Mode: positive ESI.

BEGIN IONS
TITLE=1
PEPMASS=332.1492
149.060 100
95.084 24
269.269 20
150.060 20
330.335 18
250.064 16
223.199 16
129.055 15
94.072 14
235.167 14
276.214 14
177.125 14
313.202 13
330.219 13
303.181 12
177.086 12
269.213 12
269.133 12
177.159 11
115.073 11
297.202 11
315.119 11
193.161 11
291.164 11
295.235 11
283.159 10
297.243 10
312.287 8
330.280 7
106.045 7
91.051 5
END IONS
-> Ion formula probably C18H22NO5+. Some main peaks are unassigned, so the spectrum may be mixed. Observed at 5.5 min.

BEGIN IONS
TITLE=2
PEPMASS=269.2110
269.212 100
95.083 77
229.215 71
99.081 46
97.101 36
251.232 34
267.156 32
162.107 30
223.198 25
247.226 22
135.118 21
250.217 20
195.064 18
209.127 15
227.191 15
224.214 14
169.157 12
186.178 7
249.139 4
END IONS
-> Composition C16H29O3+; not identified further. A better scan would help confirm this. Observed at 5.5 min.

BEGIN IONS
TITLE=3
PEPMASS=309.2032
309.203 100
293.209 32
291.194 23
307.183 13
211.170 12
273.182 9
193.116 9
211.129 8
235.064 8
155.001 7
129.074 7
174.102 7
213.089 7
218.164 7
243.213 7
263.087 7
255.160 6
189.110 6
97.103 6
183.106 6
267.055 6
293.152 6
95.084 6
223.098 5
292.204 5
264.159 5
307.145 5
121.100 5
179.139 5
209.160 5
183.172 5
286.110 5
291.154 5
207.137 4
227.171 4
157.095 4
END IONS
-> Ion formula probably C18H29O4+. A better scan would help confirm this. Observed at 5.5 min.

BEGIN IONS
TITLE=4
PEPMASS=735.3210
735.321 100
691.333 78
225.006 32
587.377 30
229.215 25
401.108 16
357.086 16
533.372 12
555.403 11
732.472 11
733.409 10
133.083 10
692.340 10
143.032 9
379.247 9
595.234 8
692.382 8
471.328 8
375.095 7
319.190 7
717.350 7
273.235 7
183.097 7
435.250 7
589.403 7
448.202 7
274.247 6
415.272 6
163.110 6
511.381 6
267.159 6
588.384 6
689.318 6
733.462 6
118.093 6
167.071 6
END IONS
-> Ion formula probably C35H52NaO15+. A better scan would help confirm this. Observed at 5.5 min.
Peaks:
- 143.032 = C4H8NaO4+
- 163.110 = C9H16NaO+
- 167.071 = C9H11O3+
- 229.215 = C14H29O2+
- 267.159 = C15H23O4+
- 319.190 = C19H27O4+
- 401.108 = C17H21O11+
- 691.333 = C34H52NaO13+
- 735.321 = C35H52NaO15+ (precursor)

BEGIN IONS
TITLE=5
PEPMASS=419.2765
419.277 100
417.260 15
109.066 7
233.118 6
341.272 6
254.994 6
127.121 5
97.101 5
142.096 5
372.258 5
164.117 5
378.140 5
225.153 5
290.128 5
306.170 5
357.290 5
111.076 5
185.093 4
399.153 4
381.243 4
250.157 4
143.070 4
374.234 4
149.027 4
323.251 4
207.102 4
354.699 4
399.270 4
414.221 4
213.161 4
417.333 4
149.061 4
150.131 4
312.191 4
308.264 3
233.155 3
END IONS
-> Ion formula probably C25H39O5+. A better scan would help confirm this. Observed at 5.5 min.

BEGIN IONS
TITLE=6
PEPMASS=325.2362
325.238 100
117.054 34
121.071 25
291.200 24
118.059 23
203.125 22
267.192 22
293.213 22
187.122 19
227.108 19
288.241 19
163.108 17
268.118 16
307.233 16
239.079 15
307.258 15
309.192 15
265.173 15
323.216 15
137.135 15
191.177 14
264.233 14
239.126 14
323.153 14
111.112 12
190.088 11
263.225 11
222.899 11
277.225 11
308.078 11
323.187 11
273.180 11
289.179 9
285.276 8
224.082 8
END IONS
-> Ion formula probably C19H33O4+. A better scan would help confirm this. Some main peaks are unassigned, so the spectrum may be mixed. Observed at 5.5 min.

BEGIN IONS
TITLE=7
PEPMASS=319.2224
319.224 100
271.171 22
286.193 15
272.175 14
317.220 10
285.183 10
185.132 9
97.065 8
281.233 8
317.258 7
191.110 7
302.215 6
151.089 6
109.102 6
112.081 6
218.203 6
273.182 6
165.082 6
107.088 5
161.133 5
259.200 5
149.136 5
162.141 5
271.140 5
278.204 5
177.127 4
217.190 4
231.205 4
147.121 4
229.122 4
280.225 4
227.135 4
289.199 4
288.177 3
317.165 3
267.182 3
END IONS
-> Mass differences fit C2H6O to 273.182, C2H4O2 to 259.200. Fragments with one fitting formula: 161.133 C12H17+, 109.102 C8H13+. Observed at 5.5 min.

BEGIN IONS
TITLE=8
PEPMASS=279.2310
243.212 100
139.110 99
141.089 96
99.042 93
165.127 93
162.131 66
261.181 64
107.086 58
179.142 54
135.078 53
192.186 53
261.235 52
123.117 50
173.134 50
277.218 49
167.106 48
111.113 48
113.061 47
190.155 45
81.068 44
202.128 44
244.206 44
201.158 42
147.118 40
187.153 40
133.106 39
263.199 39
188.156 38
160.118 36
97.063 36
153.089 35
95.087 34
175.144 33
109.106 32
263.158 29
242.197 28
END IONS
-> Ion formula probably C18H31O2+. Some main peaks are unassigned, so the spectrum may be mixed. Observed at 5.5 min.

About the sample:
Species: Homo sapiens
Acquired on: maXis
Preparation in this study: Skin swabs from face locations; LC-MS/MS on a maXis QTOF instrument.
Treatment: Colgate facial cleanser
Material: facial skin swab
Time: day 1, 8 hours after first use
Project: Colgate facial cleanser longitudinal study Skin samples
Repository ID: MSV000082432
